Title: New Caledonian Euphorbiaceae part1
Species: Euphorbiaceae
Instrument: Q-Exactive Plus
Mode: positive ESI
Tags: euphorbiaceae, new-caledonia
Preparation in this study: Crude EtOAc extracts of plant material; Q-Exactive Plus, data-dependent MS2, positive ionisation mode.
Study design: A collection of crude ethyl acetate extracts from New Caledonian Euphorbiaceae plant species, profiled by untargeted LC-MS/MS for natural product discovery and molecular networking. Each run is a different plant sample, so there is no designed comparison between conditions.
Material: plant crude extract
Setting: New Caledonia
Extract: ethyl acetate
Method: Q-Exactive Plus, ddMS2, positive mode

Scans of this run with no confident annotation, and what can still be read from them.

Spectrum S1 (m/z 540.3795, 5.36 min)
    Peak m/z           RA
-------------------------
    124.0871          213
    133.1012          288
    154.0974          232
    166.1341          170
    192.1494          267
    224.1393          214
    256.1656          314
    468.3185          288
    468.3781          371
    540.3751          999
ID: By mass alone: 166.1341 C9H16N3+, 154.0974 C7H12N3O+, 133.1012 C10H13+, 124.0871 C6H10N3+. Formula: undetermined. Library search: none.

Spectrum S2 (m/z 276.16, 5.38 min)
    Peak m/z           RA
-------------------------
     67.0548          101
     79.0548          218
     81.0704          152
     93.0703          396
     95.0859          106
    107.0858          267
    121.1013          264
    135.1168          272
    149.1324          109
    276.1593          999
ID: By mass alone: 149.1324 C11H17+, 135.1168 C10H15+, 121.1013 C9H13+, 107.0858 C8H11+, 95.0859 C7H11+, 93.0703 C7H9+, 81.0704 C6H9+, 79.0548 C6H7+, 67.0548 C5H7+. Formula: undetermined. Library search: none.

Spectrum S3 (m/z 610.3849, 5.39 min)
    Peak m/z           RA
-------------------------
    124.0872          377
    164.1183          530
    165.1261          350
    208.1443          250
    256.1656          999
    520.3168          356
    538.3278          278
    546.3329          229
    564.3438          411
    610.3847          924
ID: By mass alone: 164.1183 C9H14N3+, 124.0872 C6H10N3+. Formula: undetermined. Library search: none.

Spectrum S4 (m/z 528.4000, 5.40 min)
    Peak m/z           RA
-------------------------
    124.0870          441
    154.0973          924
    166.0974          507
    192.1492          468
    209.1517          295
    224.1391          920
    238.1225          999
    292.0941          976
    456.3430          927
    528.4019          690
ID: By mass alone: 166.0974 C8H12N3O+, 154.0973 C7H12N3O+, 124.0870 C6H10N3+. Formula: undetermined. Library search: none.

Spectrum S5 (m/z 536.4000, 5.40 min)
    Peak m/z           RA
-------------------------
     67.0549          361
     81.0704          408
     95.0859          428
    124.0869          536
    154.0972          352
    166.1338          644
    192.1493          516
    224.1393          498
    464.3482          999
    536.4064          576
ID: By mass alone: 166.1338 C9H16N3+, 154.0972 C7H12N3O+, 124.0869 C6H10N3+, 95.0859 C7H11+, 81.0704 C6H9+, 67.0549 C5H7+. Formula: undetermined. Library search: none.

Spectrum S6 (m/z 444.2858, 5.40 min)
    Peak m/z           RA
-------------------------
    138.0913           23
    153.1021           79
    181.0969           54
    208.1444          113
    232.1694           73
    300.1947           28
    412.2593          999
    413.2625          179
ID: Formula: undetermined. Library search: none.

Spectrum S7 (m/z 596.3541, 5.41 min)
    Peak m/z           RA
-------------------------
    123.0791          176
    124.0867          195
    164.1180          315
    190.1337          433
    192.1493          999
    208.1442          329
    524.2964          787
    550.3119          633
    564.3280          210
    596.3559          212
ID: By mass alone: 164.1180 C9H14N3+, 124.0867 C6H10N3+. Formula: undetermined. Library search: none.

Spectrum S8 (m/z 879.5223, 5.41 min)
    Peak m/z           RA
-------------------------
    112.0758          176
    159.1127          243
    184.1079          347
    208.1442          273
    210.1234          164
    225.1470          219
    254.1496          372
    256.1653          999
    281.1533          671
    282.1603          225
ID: By mass alone: 112.0758 C6H10NO+. Formula: undetermined. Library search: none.
